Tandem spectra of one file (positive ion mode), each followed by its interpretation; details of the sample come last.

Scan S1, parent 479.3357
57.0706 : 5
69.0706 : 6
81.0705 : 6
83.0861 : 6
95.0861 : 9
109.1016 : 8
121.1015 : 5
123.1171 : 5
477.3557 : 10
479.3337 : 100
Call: Tentative composition C26H48NaO6+. (p = 0.56). Elutes at 12.1 min.

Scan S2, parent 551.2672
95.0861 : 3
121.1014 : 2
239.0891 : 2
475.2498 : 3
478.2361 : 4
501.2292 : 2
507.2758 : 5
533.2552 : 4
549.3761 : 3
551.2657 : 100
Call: Precursor loses H2O to 533.2552, CO2 to 507.2758. Tentative composition C32H39O8+. (p = 0.56). Elutes at 11.9 min.

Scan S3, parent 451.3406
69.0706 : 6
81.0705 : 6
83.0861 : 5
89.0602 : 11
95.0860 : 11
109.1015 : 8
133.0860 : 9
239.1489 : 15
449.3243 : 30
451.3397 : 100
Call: Low-mass fragments fit 109.1015 C8H13+, 95.0860 C7H11+, 89.0602 C4H9O2+. Often a marker: 89.0602 (polyethylene glycol unit); isomers are possible. Formula candidates: C22H47N2O7+ (score 0.12, explains 100%). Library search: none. Elutes at 12.3 min.

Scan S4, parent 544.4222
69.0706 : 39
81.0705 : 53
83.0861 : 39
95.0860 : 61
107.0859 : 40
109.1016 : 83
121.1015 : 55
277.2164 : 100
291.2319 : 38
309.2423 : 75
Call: Tentative composition C30H58NO7+. (p = 0.72). Elutes at 12.0 min.

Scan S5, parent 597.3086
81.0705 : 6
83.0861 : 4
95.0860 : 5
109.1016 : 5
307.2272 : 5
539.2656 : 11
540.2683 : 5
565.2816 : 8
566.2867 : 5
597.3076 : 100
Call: Precursor loses CH4O to 565.2816. Assigned ions: 565.2816 C34H37N4O4+, 539.2656 C32H35N4O4+, 81.0705 C6H9+. Tentative composition C35H41N4O5+. (p = 0.52). Elutes at 12.3 min.

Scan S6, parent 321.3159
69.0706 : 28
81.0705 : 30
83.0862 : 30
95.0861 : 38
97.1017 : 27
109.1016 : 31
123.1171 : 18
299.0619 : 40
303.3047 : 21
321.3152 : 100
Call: Precursor loses H2O to 303.3047. Low-mass fragments fit 109.1016 C8H13+, 95.0861 C7H11+, 81.0705 C6H9+. Formula: undetermined. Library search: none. Elutes at 12.1 min.

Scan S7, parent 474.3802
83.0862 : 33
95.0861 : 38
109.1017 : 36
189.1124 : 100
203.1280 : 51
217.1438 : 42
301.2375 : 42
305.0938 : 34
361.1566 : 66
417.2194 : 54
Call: C26H52NO6+; most likely C26H48O6 as [M+NH4]+. No structure assigned. (p = 0.84). Elutes at 12.2 min.

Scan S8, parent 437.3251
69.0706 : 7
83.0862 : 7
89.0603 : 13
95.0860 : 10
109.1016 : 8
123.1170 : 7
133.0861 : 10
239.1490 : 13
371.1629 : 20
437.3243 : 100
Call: Low-mass fragments fit 109.1016 C8H13+, 95.0860 C7H11+, 89.0603 C4H9O2+. Often a marker: 89.0603 (polyethylene glycol unit); isomers are possible. Formula: undetermined. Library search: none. Elutes at 12.0 min.

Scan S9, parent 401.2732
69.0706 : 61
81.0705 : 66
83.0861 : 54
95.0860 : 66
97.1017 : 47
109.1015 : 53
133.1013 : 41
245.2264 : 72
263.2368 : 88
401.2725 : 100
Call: Low-mass fragments fit 95.0860 C7H11+, 81.0705 C6H9+, 69.0706 C5H9+. Formula candidates: C22H41O4S+ (score 0.39, explains 100%). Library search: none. Elutes at 11.9 min.

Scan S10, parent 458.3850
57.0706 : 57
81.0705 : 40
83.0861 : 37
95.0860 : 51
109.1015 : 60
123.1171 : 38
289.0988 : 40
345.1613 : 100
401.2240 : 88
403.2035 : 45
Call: Main product ions: 123.1171 C9H15+, 109.1015 C8H13+, 95.0860 C7H11+, 83.0861 C6H11+, 81.0705 C6H9+, 57.0706 C4H9+. C26H52NO5+; most likely C26H48O5 as [M+NH4]+. No structure assigned. (p = 0.90). Elutes at 12.3 min.

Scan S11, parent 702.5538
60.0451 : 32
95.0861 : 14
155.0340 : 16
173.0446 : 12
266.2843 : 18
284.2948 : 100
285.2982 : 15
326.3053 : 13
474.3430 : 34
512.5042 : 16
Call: Tentative composition C39H76NO9+. (p = 0.75). Elutes at 12.2 min.

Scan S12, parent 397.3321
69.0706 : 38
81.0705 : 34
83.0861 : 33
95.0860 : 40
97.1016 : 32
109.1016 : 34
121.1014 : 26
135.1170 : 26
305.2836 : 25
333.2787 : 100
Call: C24H45O4+; most likely C24H44O4 as [M+H]+. No structure assigned. Likely class: Fatty Acyls. (p = 0.89). Elutes at 12.0 min.
Candidates for C24H44O4 [M+H]+, with the chance of each: 30% dimethyl (E)-docos-11-enedioate, COC(=O)CCCCCCCCCC=CCCCCCCCCCC(=O)OC; 70% none of these

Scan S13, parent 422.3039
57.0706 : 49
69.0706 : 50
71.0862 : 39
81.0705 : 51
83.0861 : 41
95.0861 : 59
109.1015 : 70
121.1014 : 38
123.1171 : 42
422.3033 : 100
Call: Low-mass fragments fit 109.1015 C8H13+, 95.0861 C7H11+, 81.0705 C6H9+. Formula: undetermined. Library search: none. Elutes at 12.0 min.

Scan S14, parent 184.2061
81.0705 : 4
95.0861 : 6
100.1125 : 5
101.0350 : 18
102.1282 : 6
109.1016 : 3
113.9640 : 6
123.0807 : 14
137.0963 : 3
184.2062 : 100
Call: Tentative composition C12H26N+. Elutes at 12.1 min.

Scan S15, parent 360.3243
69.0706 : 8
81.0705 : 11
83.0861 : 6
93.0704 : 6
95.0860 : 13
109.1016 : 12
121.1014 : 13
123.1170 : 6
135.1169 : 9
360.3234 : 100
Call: Tentatively the lipid FA 22:1 amide (C22H43NO, [M+Na]+). Another ion of the same compound would help confirm this. (p = 0.91). Elutes at 12.0 min.

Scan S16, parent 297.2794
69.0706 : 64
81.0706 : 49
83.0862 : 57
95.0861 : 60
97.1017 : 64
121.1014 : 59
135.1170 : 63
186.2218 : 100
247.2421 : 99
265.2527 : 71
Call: Precursor loses CH4O to 265.2527. C19H37O2+; most likely C19H36O2 as [M+H]+. No structure assigned. (p = 0.83). Elutes at 12.2 min.

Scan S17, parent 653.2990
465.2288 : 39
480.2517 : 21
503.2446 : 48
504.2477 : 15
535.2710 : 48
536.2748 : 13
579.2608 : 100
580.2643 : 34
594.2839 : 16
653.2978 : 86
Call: C37H41N4O7+; most likely C37H40N4O7 as [M+H]+. No structure assigned. (p = 0.76). Elutes at 12.3 min.
Candidates for C37H40N4O7 [M+H]+, with the chance of each: 13% C=Cc1c2[nH]c(c1C)C=C1N=C(C(=C(O)C(=O)OC)C3=NC(=CC4=NC(=C2)C(C)=C4CC)C(C)=C3C(=O)OC)C(CCC(=O)OC)C1C; 87% none of these

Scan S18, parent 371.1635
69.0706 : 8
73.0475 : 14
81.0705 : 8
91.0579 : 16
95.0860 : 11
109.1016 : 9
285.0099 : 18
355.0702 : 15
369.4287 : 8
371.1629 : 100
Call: Assigned ions: 109.1016 C8H13+, 95.0860 C7H11+, 81.0705 C6H9+, 69.0706 C5H9+. Tentative composition C20H28KO4+. (p = 0.81). Elutes at 12.0 min.

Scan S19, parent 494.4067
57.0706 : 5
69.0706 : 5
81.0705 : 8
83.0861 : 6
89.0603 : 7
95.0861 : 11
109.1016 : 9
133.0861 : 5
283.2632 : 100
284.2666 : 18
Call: C26H56NO7+; most likely C26H52O7 as [M+NH4]+. No structure assigned. Some main peaks are unassigned, so the spectrum may be mixed. Elutes at 12.0 min.

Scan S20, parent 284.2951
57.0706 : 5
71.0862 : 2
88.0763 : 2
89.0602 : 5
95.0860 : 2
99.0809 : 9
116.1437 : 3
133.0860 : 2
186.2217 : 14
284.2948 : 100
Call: C18H38NO+; most likely C18H37NO as [M+H]+. No structure assigned. (p = 0.88). Elutes at 12.3 min.

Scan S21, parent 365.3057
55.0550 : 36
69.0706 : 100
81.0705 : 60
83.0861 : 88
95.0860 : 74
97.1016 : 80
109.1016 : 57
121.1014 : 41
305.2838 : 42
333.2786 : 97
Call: Precursor loses CH4O to 333.2786, C2H4O2 to 305.2838. Tentatively the lipid FA 22:2;O2 methyl ester (C23H42O4, [M+H-H2O]+). (p = 0.53). Elutes at 12.0 min.

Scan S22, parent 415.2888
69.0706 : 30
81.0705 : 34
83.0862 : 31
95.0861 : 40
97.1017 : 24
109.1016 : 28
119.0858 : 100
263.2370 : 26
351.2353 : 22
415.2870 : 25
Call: Main product ions: 119.0858 C9H11+, 95.0861 C7H11+. C23H43O4S+; most likely C23H42O4S as [M+H]+. No structure assigned. (p = 0.71). Elutes at 12.1 min.

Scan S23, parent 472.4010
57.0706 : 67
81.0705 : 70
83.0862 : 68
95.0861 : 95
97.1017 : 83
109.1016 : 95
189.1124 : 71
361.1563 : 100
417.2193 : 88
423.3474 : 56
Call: C27H54NO5+; most likely C27H50O5 as [M+NH4]+. No structure assigned. (p = 0.94). Elutes at 12.2 min.

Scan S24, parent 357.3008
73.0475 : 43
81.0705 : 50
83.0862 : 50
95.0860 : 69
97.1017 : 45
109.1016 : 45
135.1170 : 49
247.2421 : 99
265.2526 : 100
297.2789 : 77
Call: Precursor loses C2H4O2 to 297.2789. C21H41O4+; most likely C21H40O4 as [M+H]+. No structure assigned. Likely class: Fatty Acyls. (p = 0.98). Elutes at 12.2 min.

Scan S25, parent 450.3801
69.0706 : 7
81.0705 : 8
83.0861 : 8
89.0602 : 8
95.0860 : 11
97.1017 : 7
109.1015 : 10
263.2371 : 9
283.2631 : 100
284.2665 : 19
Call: The ion is C24H52NO6+. Some main peaks are unassigned, so the spectrum may be mixed. Elutes at 12.0 min.

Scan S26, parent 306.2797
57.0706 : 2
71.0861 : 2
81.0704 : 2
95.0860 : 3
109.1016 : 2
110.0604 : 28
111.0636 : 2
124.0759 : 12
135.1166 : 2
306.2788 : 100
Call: Tentatively 4-(tetradecylamino)phenol, CCCCCCCCCCCCCCNc1ccc(O)cc1 or a related isomer (C20H35NO, [M+H]+). (p = 0.59). Elutes at 12.0 min.
Candidates for C20H35NO [M+H]+, with the chance of each: 59% 4-(tetradecylamino)phenol, CCCCCCCCCCCCCCNc1ccc(O)cc1; 9% CCCCCCCCCCCCCNc1ccc(OC)cc1; 8% 4-(12-methyltridecylamino)phenol, CC(C)CCCCCCCCCCCNc1ccc(O)cc1; 24% none of these

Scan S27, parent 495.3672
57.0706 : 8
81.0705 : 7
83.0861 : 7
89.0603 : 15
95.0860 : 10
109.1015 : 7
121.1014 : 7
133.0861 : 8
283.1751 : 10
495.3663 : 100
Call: Low-mass fragments fit 95.0860 C7H11+, 89.0603 C4H9O2+, 57.0706 C4H9+. Often a marker: 89.0603 (polyethylene glycol unit); isomers are possible. Formula: undetermined. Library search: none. Elutes at 12.1 min.

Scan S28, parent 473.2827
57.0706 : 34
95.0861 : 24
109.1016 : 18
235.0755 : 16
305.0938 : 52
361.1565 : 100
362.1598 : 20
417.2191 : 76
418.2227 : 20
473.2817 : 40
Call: Precursor loses C4H8 to 417.2191. C28H42O4P+; most likely C28H41O4P as [M+H]+. No structure assigned. (p = 0.82). Elutes at 12.1 min.
Candidates for C28H41O4P [M+H]+, with the chance of each: 11% CC(C)(C)c1cc2c(c(C(C)(C)C)c1)OP(=O)(O)Oc1c-2cc(C(C)(C)C)cc1C(C)(C)C; 89% none of these

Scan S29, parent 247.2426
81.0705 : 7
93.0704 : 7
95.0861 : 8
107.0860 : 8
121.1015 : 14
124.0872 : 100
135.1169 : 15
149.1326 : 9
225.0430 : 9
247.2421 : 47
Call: Tentative composition C18H31+. This scan alone may not settle the call. Some main peaks are unassigned, so the spectrum may be mixed. Elutes at 12.2 min.

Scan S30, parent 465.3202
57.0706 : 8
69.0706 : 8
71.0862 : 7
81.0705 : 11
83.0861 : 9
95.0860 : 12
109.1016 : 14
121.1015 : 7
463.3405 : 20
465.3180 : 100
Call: Low-mass fragments fit 109.1016 C8H13+, 95.0860 C7H11+, 81.0705 C6H9+. Formula: undetermined. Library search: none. Elutes at 11.9 min.

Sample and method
Listed for the study as a whole: Synechococcus, environmental samples
Mass spectrometer: Q Exactive HF-X
Preparation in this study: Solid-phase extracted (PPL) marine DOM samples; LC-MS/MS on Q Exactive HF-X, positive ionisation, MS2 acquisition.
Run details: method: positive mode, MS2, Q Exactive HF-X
Study: DOM Interlab-LCMS 2021 - lab 18
Tags: DOM, Interlab LCMS
